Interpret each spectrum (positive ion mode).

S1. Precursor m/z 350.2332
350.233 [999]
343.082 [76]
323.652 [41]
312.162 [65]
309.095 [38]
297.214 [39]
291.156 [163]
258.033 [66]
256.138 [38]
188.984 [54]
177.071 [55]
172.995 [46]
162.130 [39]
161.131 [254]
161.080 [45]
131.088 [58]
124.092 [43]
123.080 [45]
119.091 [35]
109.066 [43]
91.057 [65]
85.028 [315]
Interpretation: Tentative composition C20H32NO4+. Retention time: 4.5 min.

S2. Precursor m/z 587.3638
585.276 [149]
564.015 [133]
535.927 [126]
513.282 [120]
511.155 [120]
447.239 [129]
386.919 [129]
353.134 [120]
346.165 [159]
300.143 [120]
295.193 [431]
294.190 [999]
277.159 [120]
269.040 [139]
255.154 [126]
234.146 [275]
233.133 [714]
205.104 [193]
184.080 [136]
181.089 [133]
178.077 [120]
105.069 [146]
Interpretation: Tentative composition C40H47N2O2+. This ion alone may not settle the call. Some main peaks are unassigned, so the spectrum may be mixed. Retention time: 4.6 min.

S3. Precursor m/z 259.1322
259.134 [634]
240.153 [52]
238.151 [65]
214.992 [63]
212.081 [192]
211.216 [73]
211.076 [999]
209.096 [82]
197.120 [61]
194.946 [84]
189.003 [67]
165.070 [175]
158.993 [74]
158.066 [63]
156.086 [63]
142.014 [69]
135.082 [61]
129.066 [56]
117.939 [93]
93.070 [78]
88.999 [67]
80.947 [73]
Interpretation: Low-mass fragments fit 93.070 C7H9+. Tentative formulas, best first: C16H19O3+, score 0.19. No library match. Retention time: 4.6 min.

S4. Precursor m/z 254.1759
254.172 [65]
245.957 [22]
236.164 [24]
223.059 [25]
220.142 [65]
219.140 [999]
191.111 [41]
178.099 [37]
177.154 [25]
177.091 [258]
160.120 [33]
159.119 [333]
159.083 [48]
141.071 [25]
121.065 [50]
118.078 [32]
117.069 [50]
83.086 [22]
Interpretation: Tentative composition C14H24NO3+. A better scan would help confirm this. Retention time: 4.6 min.

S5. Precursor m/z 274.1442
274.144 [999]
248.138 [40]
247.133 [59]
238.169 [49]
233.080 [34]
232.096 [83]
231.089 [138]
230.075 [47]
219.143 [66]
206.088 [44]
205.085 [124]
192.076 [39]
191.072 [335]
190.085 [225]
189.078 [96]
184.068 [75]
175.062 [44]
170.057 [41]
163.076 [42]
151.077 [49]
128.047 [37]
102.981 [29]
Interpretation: Tentative composition C16H20NO3+. Retention time: 4.6 min.

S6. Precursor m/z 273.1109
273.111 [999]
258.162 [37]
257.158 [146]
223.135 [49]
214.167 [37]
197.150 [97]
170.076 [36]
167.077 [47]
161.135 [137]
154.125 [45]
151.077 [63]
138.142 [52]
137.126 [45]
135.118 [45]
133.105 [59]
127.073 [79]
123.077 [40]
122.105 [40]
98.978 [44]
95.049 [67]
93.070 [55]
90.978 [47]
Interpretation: Tentative composition C14H18NaO4+. This ion alone may not settle the call. Retention time: 4.7 min.

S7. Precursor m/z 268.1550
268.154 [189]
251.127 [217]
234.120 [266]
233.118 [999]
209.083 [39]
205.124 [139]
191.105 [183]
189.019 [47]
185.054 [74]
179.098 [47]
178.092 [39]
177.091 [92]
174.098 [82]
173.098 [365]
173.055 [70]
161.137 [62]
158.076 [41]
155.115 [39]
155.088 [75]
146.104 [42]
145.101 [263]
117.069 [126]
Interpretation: The ion is C14H22NO4+. A better scan would help confirm this. Retention time: 4.7 min.

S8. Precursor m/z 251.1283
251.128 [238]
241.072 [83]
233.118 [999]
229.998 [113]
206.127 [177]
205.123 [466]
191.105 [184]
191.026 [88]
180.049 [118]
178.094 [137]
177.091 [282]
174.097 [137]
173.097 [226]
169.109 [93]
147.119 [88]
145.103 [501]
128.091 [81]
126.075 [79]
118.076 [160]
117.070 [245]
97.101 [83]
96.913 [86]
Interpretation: Ion C14H19O4+, likely [M+H]+ of C14H18O4; structure open. Retention time: 4.7 min.
Fragment ions: 97.101 = C7H13+; 117.070 = C9H9+; 173.097 = C12H13O+; 177.091 = C11H13O2+; 205.123 = C13H17O2+; 233.118 = C14H17O3+; 251.128 = precursor

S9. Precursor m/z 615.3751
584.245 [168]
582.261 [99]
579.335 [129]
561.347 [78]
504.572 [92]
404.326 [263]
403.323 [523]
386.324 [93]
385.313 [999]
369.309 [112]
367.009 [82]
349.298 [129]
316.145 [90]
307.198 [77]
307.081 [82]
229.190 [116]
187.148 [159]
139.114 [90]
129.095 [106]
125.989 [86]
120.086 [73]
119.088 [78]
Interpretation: The ion is C32H55O11+. A better scan would help confirm this. Retention time: 4.8 min.

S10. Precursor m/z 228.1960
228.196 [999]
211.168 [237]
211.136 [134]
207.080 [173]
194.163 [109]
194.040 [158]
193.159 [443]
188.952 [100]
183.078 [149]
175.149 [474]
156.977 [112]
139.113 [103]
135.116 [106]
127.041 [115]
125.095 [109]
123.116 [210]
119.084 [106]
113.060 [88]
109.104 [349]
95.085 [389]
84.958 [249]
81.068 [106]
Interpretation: The ion is C13H26NO2+. Retention time: 5.0 min.

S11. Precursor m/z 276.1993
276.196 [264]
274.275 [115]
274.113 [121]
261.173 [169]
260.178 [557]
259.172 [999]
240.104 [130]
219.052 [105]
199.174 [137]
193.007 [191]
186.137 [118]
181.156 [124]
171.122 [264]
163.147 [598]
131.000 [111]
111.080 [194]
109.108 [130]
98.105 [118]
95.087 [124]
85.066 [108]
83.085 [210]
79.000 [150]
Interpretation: Tentative composition C14H30NO2S+. Retention time: 5.1 min.

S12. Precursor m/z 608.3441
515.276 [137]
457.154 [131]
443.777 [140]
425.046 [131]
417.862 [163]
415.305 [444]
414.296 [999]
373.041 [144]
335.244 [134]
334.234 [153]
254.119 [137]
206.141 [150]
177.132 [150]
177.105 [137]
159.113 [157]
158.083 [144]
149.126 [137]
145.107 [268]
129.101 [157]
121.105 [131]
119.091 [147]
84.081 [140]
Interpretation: Low-mass fragments fit 159.113 C7H15N2O2+, 84.081 C5H10N+. Formula: undetermined. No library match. Retention time: 5.1 min.

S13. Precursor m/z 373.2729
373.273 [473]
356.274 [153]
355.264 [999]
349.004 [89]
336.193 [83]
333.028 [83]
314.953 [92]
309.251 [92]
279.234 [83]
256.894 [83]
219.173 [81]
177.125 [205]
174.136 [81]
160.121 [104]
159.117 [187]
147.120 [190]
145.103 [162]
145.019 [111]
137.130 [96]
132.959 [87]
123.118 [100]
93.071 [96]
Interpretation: Tentative composition C24H37O3+. Retention time: 5.4 min.
Fragment ions: 123.118 = C9H15+; 159.117 = C12H15+; 355.264 = C24H35O2+

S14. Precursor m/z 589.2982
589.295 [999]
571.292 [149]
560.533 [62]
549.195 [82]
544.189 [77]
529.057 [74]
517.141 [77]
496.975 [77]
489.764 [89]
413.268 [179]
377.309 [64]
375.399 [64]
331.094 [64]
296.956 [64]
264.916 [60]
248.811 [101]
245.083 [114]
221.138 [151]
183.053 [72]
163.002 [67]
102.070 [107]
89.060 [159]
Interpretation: Precursor loses C6H8O6 to 413.268. Low-mass fragments fit 89.060 C4H9O2+. Formula: undetermined. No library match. Retention time: 5.4 min.

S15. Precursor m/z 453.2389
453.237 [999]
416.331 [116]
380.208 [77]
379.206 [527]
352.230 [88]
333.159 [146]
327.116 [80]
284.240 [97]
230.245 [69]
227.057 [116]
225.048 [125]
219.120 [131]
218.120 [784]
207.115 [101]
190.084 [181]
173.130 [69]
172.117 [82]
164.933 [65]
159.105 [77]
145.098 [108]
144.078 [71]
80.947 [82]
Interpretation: Ion C26H33N2O5+, likely [M+H]+ of C26H32N2O5; structure open. Some main peaks are unassigned, so the spectrum may be mixed. Retention time: 5.4 min.

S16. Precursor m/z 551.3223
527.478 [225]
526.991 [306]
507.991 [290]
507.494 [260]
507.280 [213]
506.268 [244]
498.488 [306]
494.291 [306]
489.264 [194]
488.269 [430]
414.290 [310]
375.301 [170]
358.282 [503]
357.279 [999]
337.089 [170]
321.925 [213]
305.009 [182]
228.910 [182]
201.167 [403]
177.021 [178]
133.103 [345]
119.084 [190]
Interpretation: The ion is C30H47O9+. A better scan would help confirm this. Some main peaks are unassigned, so the spectrum may be mixed. Retention time: 5.6 min.

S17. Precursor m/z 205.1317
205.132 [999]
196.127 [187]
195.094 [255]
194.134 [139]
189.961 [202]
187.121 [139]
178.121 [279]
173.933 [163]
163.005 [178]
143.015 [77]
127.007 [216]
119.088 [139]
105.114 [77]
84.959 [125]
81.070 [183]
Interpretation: The ion is C10H18N2NaO+. This ion alone may not settle the call. Retention time: 5.6 min.

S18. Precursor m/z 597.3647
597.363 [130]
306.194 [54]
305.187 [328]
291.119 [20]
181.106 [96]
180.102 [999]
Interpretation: Tentatively Stercobilinogen, CCC1C(=O)NC(Cc2[nH]c(Cc3[nH]c(CC4NC(=O)C(C)C4CC)c(C)c3CCC(=O)O)c(CCC(=O)O)c2C)C1C (C33H48N4O6, [M+H]+). Retention time: 5.7 min.
Possible structures for C33H48N4O6 [M+H]+ (probability): Stercobilinogen, CCC1C(=O)NC(Cc2[nH]c(Cc3[nH]c(CC4NC(=O)C(C)C4CC)c(C)c3CCC(=O)O)c(CCC(=O)O)c2C)C1C (50%); something else (50%)
Fragment ions: 180.102 = C10H14NO2+; 305.187 = C17H25N2O3+; 597.363 = precursor

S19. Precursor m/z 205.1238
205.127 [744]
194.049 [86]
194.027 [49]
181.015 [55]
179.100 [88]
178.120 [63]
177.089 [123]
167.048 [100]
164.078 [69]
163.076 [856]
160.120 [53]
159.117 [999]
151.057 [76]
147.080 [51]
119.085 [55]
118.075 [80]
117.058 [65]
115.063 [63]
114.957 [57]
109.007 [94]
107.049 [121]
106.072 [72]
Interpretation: Precursor loses C3H6 to 163.076, CH2O2 to 159.117. Low-mass fragments fit 159.117 C12H15+, 119.085 C9H11+. Formula: undetermined. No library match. Retention time: 5.7 min.

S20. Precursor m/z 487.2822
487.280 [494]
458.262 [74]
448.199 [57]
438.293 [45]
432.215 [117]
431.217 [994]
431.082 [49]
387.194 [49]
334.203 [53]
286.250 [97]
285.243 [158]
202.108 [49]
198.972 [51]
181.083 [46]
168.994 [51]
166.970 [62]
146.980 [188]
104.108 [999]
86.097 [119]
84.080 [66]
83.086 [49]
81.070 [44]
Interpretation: Low-mass fragments fit 104.108 C5H14NO+, 86.097 C5H12N+. Formula: undetermined. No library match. Retention time: 6.5 min.

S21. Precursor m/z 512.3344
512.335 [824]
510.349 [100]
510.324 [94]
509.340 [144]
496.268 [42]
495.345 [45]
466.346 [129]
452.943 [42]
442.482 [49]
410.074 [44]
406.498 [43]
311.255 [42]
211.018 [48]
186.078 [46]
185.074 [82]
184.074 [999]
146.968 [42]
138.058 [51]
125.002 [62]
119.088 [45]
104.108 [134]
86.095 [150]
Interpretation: Ion C24H51NO8P+, likely [M+H]+ of C24H50NO8P; structure open. Class: Glycerophospholipids. Retention time: 6.6 min.
Fragment ions: 184.074 = C5H15NO4P+; 512.335 = precursor

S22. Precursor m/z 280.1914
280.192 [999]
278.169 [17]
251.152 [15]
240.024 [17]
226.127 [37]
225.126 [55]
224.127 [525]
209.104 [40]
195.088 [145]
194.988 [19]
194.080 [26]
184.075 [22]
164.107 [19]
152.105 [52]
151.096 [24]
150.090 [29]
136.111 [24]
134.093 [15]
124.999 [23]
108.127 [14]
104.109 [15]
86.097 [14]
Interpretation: The ion is C16H26NO3+. A better scan would help confirm this. Retention time: 7.1 min.

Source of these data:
Sample origin: Homo sapiens
Instrument: maXis 4G
Preparation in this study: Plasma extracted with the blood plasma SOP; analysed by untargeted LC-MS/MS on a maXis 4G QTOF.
Sample: material: blood plasma; clinical group: liver cirrhosis
Dataset: Nobel twin study blood plasma
Repository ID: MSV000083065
